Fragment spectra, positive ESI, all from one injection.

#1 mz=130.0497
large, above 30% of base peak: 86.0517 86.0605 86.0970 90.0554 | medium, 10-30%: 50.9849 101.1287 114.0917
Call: Mass differences fit CO2 to 86.0605. Small ions: 90.0554 C3H8NO2+, 86.0605 C4H8NO+. The spectrum may be mixed. RT = 551 s CE 35.

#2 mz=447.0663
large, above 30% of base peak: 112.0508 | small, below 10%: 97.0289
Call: [M+H]+ of C11H20N4O11P2; probably Cdp-ethanolamine, NCCOP(=O)(O)OP(=O)(O)OCC1OC(n2ccc(N)nc2=O)C(O)C1O or a near isomer. Class: Pyrimidine nucleotides. RT = 554 s CE 35.
Peak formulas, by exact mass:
- m/z 112.0508 C4H6N3O+
- m/z 97.0289 C5H5O2+
Chance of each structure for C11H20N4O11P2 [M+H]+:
- Cdp-ethanolamine, NCCOP(=O)(O)OP(=O)(O)OCC1OC(n2ccc(N)nc2=O)C(O)C1O (24%)
- none of these (76%)

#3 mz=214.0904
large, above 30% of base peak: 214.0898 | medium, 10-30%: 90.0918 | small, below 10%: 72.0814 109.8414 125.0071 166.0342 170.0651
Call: Tentative composition C7H18NO4S+. What was isolated is the M+2 isotope of that ion. RT = 918 s CE 35.

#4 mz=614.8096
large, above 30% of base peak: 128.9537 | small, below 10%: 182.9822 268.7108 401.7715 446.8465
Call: Reads as inorganic or metal-containing ion. RT = 935 s CE 35.

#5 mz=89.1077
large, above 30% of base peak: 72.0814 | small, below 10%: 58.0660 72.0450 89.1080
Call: [M+H]+ of C4H12N2, probably Putrescine, NCCCCN. Class: Organonitrogen compounds. RT = 864 s CE 35.
Peak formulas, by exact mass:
- m/z 89.1080 C4H13N2+ precursor
- m/z 72.0814 C4H10N+
- m/z 58.0660 C3H8N+
Chance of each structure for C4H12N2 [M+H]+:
- Putrescine, NCCCCN (90%)
- none of these (10%)

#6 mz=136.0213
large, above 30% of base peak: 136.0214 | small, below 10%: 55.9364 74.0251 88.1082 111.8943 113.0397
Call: Tentative composition C7H6NS+. RT = 1114 s CE 35.

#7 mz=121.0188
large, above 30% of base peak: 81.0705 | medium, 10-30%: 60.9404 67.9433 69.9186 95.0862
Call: Not annotated. RT = 1357 s CE 35.

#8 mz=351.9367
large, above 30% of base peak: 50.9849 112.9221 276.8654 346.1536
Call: Reads as inorganic or metal-containing ion. RT = 1275 s CE 35.

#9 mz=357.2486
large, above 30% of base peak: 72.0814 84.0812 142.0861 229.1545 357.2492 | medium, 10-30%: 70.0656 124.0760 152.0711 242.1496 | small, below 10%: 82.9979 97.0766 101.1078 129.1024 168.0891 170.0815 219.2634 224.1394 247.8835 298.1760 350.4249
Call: Tentative composition C17H33N4O4+. This spectrum alone may not be enough to confirm it. RT = 658 s CE 35.
Peak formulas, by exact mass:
- m/z 357.2492 C17H33N4O4+ precursor
- m/z 298.1760 C14H24N3O4+
- m/z 242.1496 C11H20N3O3+
- m/z 229.1545 C11H21N2O3+
- m/z 224.1394 C11H18N3O2+
- m/z 170.0815 C8H12NO3+
- m/z 168.0891 C8H12N2O2+•
- m/z 152.0711 C8H10NO2+
- m/z 142.0861 C7H12NO2+
- m/z 129.1024 C6H13N2O+
- m/z 124.0760 C7H10NO+
- m/z 101.1078 C5H13N2+
- m/z 97.0766 C5H9N2+
- m/z 84.0812 C5H10N+
- m/z 72.0814 C4H10N+
- m/z 70.0656 C4H8N+

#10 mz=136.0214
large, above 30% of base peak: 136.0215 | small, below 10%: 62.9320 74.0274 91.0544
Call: Tentative composition C7H6NS+. RT = 980 s CE 35.

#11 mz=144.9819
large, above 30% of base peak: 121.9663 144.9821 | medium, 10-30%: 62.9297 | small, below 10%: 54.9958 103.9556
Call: Reads as inorganic or metal-containing ion. RT = 1581 s CE 35.

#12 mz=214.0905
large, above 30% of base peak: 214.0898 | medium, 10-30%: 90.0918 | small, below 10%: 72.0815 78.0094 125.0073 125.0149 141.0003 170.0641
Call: Tentative composition C7H18NO4S+. What was isolated is the M+2 isotope of that ion. RT = 895 s CE 35.

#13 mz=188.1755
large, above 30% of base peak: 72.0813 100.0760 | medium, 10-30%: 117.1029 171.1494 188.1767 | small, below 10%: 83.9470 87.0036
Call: [M+H]+ of C9H21N3O; best candidate, uncertain: N1-Acetylspermidine, CC(=O)NCCCNCCCCN. Class: Carboximidic acids and derivatives. RT = 1076 s CE 35.
Peak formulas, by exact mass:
- m/z 188.1767 C9H22N3O+ precursor
- m/z 171.1494 C9H19N2O+
- m/z 117.1029 C5H13N2O+
- m/z 100.0760 C5H10NO+
- m/z 72.0813 C4H10N+
Chance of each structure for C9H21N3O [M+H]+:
- N1-Acetylspermidine, CC(=O)NCCCNCCCCN (51%)
- N8-Acetylspermidine, CC(=O)NCCCCNCCCN (6%)
- none of these (43%)

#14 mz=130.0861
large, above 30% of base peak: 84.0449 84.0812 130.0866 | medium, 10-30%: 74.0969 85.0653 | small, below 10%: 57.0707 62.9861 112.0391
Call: Ion C6H12NO2+, likely [M+H]+ of C6H11NO2; structure open. Class: Carboxylic acids and derivatives. The spectrum may be mixed. RT = 580 s CE 35.
Peak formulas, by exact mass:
- m/z 130.0866 C6H12NO2+ precursor
- m/z 85.0653 C5H9O+
- m/z 84.0812 C5H10N+
- m/z 84.0449 C4H6NO+
- m/z 74.0969 C4H12N+
- m/z 57.0707 C4H9+
Chance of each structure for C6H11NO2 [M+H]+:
- Pipecolic acid, O=C(O)C1CCCCN1 (26%)
- cycloleucine, NC1(C(=O)O)CCCC1 (8%)
- N-Methyl-L-proline, CN1CCCC1C(=O)O (3%)
- none of these (63%)

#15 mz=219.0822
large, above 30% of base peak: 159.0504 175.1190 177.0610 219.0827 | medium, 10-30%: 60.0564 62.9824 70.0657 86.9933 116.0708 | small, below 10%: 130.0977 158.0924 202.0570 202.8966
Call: Small ions: 70.0657 C4H8N+. Possible markers: 70.0657 (proline immonium). RT = 741 s CE 35.

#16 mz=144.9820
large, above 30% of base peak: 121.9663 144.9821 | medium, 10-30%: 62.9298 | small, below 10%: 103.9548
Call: Reads as inorganic or metal-containing ion. RT = 1394 s CE 35.

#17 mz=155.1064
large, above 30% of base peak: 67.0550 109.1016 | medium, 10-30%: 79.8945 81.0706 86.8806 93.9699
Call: Ion C9H15O2+, likely [M+H]+ of C9H14O2; structure open. RT = 1145 s CE 35.
Peak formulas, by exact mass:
- m/z 109.1016 C8H13+
- m/z 81.0706 C6H9+
- m/z 67.0550 C5H7+

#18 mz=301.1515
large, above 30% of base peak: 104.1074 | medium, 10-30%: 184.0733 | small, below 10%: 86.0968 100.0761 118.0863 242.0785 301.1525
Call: Tentative formulas, best first: C10H26N2O6P+, score 0.27. Small ions: 118.0863 C5H12NO2+, 104.1074 C5H14NO+, 86.0968 C5H12N+. Possible markers: 104.1074 (choline). RT = 608 s CE 35.

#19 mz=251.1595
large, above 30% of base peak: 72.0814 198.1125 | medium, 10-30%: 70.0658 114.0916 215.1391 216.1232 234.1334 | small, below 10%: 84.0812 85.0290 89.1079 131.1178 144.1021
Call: Mass differences fit NH3 to 234.1334, H2O + NH3 to 216.1232, 2 H2O to 215.1391. Small ions: 114.0916 C6H12NO+, 89.1079 C4H13N2+, 84.0812 C5H10N+, 72.0814 C4H10N+, 70.0658 C4H8N+. Possible markers: 70.0658 (proline immonium). RT = 682 s CE 35.

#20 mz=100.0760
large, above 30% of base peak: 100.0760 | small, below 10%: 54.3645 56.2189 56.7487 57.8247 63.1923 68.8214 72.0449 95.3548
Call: Composition C5H10NO+; not identified further. This scan alone may not settle the call. RT = 1192 s CE 35.

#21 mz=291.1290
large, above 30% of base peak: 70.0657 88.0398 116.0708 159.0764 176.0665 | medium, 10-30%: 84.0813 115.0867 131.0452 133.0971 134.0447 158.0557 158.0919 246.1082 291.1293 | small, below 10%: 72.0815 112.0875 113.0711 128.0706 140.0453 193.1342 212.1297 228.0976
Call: Mass differences fit CH3NO to 246.1082. Small ions: 159.0764 C6H11N2O3+, 158.0919 C6H12N3O2+, 133.0971 C5H13N2O2+, 116.0708 C5H10NO2+, 115.0867 C5H11N2O+, 113.0711 C5H9N2O+, 88.0398 C3H6NO2+, 84.0813 C5H10N+, 70.0657 C4H8N+. Possible markers: 70.0657 (proline immonium). RT = 574 s CE 35.

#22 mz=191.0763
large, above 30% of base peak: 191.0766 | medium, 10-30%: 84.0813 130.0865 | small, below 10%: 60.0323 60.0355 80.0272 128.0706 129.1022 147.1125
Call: No confident match or formula. RT = 715 s CE 35.

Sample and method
Source: Mus musculus
Instrument: Thermo Q Exactive Orbitrap
Material: placenta
Method: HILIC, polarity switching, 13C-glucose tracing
Genotype: wild type
Sample: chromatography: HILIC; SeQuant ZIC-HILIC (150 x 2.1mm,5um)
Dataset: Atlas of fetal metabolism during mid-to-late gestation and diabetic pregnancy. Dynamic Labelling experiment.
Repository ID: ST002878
